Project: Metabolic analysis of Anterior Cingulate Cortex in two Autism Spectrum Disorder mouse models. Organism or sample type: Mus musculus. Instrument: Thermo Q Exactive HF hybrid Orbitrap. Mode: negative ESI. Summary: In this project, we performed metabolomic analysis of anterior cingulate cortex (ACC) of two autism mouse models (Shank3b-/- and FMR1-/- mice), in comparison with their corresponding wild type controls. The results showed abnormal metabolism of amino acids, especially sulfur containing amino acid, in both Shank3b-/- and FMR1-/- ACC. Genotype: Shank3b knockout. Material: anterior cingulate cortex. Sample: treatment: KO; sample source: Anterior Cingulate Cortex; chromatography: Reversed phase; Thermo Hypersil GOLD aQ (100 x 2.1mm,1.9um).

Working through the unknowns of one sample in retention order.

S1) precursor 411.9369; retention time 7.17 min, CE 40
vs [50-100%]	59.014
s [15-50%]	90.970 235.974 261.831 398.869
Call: Reads as inorganic or metal-containing ion.

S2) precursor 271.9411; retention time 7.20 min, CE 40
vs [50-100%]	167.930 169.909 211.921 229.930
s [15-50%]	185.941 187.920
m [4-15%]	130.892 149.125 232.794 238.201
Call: Reads as inorganic or metal-containing ion.

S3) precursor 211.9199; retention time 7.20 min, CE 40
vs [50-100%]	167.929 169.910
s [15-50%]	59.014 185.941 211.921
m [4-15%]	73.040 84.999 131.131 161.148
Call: Reads as inorganic or metal-containing ion.

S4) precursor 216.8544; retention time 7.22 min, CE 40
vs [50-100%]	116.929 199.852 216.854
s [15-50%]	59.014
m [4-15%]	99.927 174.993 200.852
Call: Reads as inorganic or metal-containing ion.

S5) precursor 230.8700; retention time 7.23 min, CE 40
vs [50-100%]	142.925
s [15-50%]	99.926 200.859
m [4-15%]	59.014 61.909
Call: Reads as inorganic or metal-containing ion.

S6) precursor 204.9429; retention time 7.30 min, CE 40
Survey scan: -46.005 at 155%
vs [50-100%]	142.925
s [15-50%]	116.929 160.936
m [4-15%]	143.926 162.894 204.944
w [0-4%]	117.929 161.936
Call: Reads as inorganic or metal-containing ion.

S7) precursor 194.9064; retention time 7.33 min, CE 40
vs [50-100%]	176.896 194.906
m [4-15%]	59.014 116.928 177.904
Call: Reads as inorganic or metal-containing ion.

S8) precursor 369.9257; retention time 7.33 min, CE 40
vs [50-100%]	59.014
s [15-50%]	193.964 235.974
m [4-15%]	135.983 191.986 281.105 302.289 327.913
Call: Reads as inorganic or metal-containing ion.

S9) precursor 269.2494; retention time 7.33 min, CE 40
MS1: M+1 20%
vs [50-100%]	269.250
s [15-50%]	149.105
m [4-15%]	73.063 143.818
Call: Best ion formula, uncertain: C17H33O2-.

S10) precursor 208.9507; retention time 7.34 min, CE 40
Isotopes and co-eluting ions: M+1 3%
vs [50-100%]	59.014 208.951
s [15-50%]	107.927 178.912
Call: Reads as inorganic or metal-containing ion. A better scan would help confirm this.

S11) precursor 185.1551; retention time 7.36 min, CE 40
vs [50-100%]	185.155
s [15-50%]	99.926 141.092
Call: The ion is C11H21O2-. A better scan would help confirm this. The spectrum may be mixed.

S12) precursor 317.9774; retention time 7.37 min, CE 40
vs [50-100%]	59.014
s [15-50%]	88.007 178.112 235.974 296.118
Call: Reads as salt cluster ion (C6H11NO8PNaK-). A better scan would help confirm this.

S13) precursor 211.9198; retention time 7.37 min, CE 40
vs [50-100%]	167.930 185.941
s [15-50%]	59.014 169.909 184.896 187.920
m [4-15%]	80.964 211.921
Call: Reads as inorganic or metal-containing ion.

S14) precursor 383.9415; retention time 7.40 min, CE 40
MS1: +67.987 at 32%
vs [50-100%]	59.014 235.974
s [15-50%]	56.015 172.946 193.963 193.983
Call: Reads as inorganic or metal-containing ion. A better scan would help confirm this.

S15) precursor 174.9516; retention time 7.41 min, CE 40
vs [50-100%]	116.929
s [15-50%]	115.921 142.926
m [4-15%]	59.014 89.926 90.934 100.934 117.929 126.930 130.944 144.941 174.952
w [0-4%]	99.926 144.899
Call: Reads as inorganic or metal-containing ion. The spectrum may be mixed.

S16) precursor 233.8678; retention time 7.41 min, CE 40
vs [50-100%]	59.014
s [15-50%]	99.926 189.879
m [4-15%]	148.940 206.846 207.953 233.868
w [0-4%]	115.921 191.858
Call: Reads as inorganic or metal-containing ion.

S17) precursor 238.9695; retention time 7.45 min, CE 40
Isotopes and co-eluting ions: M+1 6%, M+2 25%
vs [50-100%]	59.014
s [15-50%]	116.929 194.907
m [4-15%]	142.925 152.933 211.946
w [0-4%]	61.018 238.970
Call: Candidate ion formulas, none certain: C6H7O6S2- (score 0.34, explains 38%). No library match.

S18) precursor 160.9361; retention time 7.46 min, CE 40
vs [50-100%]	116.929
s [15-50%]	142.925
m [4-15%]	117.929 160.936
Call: Reads as inorganic or metal-containing ion.

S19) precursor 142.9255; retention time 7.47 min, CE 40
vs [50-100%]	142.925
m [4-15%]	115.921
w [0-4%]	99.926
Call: Best ion formula, uncertain: C3BrN2-.

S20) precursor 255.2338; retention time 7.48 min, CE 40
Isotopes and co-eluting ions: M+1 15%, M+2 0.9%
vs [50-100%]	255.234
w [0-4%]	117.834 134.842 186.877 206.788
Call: The ion is C16H31O2-.

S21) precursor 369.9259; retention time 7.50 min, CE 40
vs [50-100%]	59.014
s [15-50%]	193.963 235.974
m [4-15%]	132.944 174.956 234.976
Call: Reads as inorganic or metal-containing ion.

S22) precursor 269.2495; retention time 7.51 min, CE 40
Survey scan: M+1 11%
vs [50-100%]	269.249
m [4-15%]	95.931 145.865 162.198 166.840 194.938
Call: The ion is C17H33O2-.

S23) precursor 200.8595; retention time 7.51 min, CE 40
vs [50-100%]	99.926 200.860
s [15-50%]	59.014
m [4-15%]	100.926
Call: Reads as inorganic or metal-containing ion. A better scan would help confirm this.

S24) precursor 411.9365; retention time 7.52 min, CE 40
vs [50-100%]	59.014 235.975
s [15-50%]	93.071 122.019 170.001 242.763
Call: No formula scored well. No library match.

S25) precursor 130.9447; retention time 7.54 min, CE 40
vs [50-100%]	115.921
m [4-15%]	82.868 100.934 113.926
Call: Reads as inorganic or metal-containing ion.
